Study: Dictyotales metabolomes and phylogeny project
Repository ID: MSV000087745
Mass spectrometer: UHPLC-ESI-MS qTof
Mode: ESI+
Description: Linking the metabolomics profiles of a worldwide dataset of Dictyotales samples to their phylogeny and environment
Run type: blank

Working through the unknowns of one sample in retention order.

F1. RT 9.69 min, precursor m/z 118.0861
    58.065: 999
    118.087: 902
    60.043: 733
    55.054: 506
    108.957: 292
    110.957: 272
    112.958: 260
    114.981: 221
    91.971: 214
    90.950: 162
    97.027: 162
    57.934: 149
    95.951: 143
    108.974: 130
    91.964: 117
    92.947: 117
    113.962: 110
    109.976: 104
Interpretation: Composition C5H12NO2+; not identified further.

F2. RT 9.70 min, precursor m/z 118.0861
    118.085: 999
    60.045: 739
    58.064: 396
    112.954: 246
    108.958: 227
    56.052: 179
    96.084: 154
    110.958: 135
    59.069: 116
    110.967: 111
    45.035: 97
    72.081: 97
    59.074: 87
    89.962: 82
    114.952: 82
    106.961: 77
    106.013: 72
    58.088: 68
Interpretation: Mass differences fit CH2O2 to 72.081, C2H4O2 to 58.064. Formula: undetermined. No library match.

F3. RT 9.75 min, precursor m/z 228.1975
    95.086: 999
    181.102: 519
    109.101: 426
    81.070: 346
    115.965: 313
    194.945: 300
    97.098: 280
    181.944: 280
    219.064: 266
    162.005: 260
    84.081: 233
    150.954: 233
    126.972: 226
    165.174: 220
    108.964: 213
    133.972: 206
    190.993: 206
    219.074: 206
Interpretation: Formula: undetermined. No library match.
